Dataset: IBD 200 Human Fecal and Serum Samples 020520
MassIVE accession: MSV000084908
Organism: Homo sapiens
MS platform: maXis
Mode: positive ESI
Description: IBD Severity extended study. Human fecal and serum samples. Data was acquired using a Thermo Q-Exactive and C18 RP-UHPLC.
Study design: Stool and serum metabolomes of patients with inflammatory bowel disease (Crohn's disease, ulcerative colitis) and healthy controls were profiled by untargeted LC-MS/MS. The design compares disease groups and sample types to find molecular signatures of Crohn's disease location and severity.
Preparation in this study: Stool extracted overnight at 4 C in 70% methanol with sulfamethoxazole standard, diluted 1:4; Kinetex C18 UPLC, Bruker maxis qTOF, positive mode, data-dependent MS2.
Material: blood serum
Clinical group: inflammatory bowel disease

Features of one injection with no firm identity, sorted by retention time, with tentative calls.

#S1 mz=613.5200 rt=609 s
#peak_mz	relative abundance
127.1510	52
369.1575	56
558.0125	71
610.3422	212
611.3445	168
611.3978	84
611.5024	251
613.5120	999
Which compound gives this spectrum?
Best ion formula, uncertain: C38H70NaO4+.

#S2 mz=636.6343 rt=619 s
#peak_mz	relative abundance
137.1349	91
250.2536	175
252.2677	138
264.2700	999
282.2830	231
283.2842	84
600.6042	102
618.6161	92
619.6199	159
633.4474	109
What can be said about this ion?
A weak lead: Cer 41:1;O2, C41H81NO3, [M+H]+. A better scan would help confirm this.
Peak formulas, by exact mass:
- 250.2536 = C17H32N+
- 252.2677 = C17H34N+
- 264.2700 = C18H34N+
- 600.6042 = C41H78NO+ loss of 2 H2O
- 618.6161 = C41H80NO2+ loss of H2O

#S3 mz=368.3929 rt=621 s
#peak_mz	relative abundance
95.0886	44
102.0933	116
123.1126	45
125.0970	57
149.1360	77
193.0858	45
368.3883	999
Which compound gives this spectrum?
Best ion formula, uncertain: C24H50NO+. A better scan would help confirm this.

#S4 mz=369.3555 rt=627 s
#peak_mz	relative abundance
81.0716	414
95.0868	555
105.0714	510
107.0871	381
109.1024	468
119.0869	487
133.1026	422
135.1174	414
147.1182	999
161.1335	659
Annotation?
The ion is C27H45+. A better scan would help confirm this.

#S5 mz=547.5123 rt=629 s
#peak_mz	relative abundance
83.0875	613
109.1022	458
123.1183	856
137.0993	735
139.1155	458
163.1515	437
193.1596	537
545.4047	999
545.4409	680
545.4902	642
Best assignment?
Best ion formula, uncertain: C36H67O3+. Much of the strong signal is not assigned to this ion.

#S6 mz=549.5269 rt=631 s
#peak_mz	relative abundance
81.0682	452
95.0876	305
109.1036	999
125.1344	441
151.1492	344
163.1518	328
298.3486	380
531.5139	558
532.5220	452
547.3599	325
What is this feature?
Mass differences fit H2O to 531.5139.

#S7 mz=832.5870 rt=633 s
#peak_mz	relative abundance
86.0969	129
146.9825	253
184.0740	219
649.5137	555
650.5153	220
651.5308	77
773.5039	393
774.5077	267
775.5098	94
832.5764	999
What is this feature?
Best ion formula, uncertain: C46H84NNaO8P+. Class: Glycerophospholipids.
Peak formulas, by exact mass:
- 86.0969 = C5H12N+
- 146.9825 = C2H5NaO4P+
- 773.5039 = C43H75NaO8P+ loss of C3H9N
- 774.5077 = C42H74NNaO8P+ loss of C4H10
- 832.5764 = C46H84NNaO8P+ (precursor)

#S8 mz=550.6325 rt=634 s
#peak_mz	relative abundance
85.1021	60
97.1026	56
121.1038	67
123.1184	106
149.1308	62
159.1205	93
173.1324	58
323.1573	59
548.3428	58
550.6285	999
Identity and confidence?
Best ion formula, uncertain: C38H80N+. A better scan would help confirm this.

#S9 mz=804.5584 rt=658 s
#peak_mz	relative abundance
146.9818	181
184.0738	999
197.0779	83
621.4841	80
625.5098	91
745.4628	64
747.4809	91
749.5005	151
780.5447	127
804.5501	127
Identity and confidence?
Likely the lipid PC 38:7 (C46H78NO8P, [M+H]+).
Peak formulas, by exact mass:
- 184.0738 = C5H15NO4P+
- 749.5005 = C42H72NO8P+•
- 804.5501 = C46H79NO8P+ (precursor)

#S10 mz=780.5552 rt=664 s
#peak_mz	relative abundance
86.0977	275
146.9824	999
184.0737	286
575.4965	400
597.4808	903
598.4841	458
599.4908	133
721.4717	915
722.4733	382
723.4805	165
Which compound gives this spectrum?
Ion C42H80NNaO8P+, likely [M+Na]+ of C42H80NO8P; structure open.
Peak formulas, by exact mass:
- 146.9824 = C2H5NaO4P+
- 723.4805 = C38H71NNaO8P+•

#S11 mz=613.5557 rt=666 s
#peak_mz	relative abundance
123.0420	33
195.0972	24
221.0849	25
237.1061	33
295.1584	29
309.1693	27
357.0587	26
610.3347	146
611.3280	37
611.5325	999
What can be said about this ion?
Candidate ion formulas, none certain: C36H73N2O5+ (58% of fragment height).

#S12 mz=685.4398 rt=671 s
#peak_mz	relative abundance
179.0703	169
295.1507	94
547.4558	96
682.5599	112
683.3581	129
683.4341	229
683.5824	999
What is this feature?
The ion is C42H63NaO4P+. This ion alone may not settle the call.

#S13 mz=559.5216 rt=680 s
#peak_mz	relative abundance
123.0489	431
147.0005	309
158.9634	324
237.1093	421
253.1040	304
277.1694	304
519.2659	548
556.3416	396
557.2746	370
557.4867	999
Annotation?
Best ion formula, uncertain: C34H68N2NaO2+. This ion alone may not settle the call.

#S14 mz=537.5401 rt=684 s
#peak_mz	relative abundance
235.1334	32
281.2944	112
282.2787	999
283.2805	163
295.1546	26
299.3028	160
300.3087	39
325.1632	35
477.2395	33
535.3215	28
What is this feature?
Tentatively N-[2-(hexadecanoylamino)ethyl]hexadecanamide, CCCCCCCCCCCCCCCC(=O)NCCNC(=O)CCCCCCCCCCCCCCC or a related isomer (C34H68N2O2, [M+H]+). A better scan would help confirm this.
Ranked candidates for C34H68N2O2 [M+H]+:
- N-[2-(hexadecanoylamino)ethyl]hexadecanamide, CCCCCCCCCCCCCCCC(=O)NCCNC(=O)CCCCCCCCCCCCCCC (0.67)
- none of these (0.33)
Peak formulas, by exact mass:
- 281.2944 = C18H37N2+
- 282.2787 = C18H36NO+

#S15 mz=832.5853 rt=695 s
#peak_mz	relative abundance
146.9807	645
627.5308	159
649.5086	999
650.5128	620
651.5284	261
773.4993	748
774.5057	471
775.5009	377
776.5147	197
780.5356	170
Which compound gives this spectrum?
Best ion formula, uncertain: C46H84NNaO8P+. A better scan would help confirm this.
Peak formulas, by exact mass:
- 146.9807 = C2H5NaO4P+
- 774.5057 = C42H74NNaO8P+ loss of C4H10
- 776.5147 = C42H76NNaO8P+ loss of C4H8

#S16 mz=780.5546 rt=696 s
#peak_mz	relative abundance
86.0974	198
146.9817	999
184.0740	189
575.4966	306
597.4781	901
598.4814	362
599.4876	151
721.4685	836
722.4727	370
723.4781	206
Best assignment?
Ion C42H80NNaO8P+, likely [M+Na]+ of C42H80NO8P; structure open. Class: Glycerophospholipids.
Peak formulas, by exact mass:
- 86.0974 = C5H12N+
- 146.9817 = C2H5NaO4P+
- 723.4781 = C38H71NNaO8P+•

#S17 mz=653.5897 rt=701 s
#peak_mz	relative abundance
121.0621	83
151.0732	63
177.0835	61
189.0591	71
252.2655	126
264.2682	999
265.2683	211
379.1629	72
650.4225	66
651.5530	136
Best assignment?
The ion is C42H78NaO3+. This ion alone may not settle the call. Much of the strong signal is not assigned to this ion.

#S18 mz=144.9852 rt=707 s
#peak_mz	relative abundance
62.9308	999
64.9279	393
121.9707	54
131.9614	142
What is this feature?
Reads as inorganic or metal-containing ion.

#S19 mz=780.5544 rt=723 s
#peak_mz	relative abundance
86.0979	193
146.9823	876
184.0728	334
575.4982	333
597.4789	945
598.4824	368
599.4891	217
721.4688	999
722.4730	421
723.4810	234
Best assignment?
The ion is C42H80NNaO8P+.
Peak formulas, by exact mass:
- 146.9823 = C2H5NaO4P+
- 723.4810 = C38H71NNaO8P+•

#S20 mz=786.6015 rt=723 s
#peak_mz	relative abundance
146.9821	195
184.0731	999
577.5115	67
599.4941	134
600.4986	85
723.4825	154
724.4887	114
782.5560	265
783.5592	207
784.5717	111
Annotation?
The ion is C44H85NO8P+.

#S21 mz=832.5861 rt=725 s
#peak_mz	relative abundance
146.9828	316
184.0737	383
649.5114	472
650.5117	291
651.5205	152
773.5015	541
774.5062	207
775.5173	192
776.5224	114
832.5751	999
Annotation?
Best ion formula, uncertain: C46H84NNaO8P+. Class: Glycerophospholipids.
Peak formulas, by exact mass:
- 776.5224 = C42H76NNaO8P+ loss of C4H8
- 832.5751 = C46H84NNaO8P+ (precursor)

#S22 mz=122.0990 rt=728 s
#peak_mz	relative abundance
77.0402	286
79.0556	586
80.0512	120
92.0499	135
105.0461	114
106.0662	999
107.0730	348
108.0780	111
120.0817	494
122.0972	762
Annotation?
Mass differences fit C3H6 to 80.0512, C2H7N to 77.0402. Small ions: 120.0817 C8H10N+.

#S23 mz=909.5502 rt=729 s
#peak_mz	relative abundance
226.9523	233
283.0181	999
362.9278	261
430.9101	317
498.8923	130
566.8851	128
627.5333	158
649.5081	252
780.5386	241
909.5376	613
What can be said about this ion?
Likely the lipid PI 38:4 (C47H83O13P, [M+Na]+).
Peak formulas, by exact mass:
- 283.0181 = C6H13NaO9P+
- 909.5376 = C47H83NaO13P+ (precursor)

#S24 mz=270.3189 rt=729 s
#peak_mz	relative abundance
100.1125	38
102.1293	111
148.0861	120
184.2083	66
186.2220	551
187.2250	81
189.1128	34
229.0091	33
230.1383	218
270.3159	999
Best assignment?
No confident match or formula.

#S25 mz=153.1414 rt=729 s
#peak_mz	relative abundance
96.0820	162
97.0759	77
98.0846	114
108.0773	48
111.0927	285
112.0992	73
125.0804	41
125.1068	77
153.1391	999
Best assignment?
Mass differences fit C3H6 to 111.0927.

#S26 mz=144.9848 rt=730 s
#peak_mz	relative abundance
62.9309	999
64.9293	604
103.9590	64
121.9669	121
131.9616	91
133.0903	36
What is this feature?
Reads as inorganic or metal-containing ion.

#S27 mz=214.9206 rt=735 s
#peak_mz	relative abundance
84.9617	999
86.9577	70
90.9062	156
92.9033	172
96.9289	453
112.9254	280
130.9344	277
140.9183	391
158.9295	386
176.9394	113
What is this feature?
Reads as inorganic or metal-containing ion.

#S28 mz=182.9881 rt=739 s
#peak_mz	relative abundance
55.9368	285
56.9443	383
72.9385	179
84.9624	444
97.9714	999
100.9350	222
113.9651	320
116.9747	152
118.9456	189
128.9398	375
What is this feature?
Reads as inorganic or metal-containing ion.
